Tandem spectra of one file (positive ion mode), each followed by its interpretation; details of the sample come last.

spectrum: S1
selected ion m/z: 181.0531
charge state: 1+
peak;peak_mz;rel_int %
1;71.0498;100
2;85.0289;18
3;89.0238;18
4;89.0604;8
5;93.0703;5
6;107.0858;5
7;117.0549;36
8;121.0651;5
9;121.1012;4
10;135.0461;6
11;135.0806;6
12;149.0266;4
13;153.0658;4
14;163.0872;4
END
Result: Tentative composition C6H13O4S+. The call may need more than this one scan. (p = 0.82). Elutes at 0.9 min.
Peak formulas, by exact mass: 71.0498 = C4H7O+ | 85.0289 = C4H5O2+ loss of C2H8O2S | 89.0238 = C3H5O3+ loss of C3H8OS | 89.0604 = C4H9O2+ loss of C2H4O2S | 117.0549 = C5H9O3+ loss of CH4OS | 149.0266 = C5H9O3S+ loss of CH4O

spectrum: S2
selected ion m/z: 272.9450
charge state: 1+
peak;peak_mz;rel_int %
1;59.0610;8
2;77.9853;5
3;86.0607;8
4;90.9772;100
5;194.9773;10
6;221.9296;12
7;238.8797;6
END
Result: Reads as inorganic or metal-containing ion. (p = 0.65). Elutes at 0.6 min.

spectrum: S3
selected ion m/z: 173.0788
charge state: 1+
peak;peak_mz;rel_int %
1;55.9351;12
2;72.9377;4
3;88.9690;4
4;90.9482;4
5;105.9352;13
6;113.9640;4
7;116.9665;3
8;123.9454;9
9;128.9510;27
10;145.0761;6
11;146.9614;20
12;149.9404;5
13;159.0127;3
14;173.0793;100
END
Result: Unknown. Elutes at 0.7 min.

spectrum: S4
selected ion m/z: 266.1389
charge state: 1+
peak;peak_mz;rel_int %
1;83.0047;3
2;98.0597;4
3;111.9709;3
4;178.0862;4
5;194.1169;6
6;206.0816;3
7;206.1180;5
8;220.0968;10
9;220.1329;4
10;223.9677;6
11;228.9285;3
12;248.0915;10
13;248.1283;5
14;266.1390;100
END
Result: Tentative composition C14H20NO4+. Elutes at 0.8 min.

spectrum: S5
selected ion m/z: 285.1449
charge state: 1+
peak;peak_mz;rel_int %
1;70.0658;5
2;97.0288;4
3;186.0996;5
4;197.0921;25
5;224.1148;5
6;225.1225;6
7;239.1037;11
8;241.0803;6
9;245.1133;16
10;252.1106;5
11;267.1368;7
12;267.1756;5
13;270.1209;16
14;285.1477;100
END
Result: Mass differences fit C2H6O to 239.1037. Small ions: 97.0288 C5H5O2+, 70.0658 C4H8N+. Often a marker: 70.0658 (proline immonium); isomers are possible. Elutes at 0.7 min.

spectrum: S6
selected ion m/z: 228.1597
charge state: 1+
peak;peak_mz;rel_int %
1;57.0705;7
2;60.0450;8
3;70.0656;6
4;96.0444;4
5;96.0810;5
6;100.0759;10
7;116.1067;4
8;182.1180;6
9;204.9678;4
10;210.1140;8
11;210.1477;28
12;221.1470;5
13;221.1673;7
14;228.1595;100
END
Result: Composition C12H22NO3+; not identified further. This scan alone may not settle the call. Elutes at 0.8 min.

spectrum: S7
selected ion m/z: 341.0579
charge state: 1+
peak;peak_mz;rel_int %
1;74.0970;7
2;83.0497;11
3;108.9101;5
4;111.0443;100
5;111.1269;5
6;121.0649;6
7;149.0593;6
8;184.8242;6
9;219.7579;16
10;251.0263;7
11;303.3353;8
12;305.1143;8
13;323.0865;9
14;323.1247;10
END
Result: Small ions: 121.0649 C8H9O+, 111.0443 C6H7O2+, 83.0497 C5H7O+, 74.0970 C4H12N+. Elutes at 0.9 min.

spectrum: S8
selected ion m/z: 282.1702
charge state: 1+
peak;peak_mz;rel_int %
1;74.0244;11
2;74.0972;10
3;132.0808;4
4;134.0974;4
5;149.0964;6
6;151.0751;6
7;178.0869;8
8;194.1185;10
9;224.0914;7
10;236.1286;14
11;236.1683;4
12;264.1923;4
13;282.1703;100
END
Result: C15H24NO4+; most likely C15H23NO4 as [M+H]+. No structure assigned. (p = 0.71). Elutes at 0.7 min.
Peak formulas, by exact mass: 74.0244 = C2H4NO2+ | 74.0972 = C4H12N+ | 132.0808 = C9H10N+ | 134.0974 = C9H12N+ | 149.0964 = C10H13O+ | 151.0751 = C9H11O2+ | 178.0869 = C10H12NO2+ | 194.1185 = C11H16NO2+ loss of C4H8O2 | 224.0914 = C11H14NO4+ loss of C4H10 | 236.1286 = C13H18NO3+ loss of C2H6O | 282.1703 = C15H24NO4+ precursor

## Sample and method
Source given for the study: environmental samples
Instrument: Q Exactive HF
Study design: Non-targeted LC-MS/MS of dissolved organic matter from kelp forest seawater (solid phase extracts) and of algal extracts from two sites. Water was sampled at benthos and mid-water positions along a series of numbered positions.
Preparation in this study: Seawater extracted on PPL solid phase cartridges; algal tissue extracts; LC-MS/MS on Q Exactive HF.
Setting: kelp forest site 2
Extract: PPL solid phase extraction
Water position: Benthos
Material: seawater dissolved organic matter
Title: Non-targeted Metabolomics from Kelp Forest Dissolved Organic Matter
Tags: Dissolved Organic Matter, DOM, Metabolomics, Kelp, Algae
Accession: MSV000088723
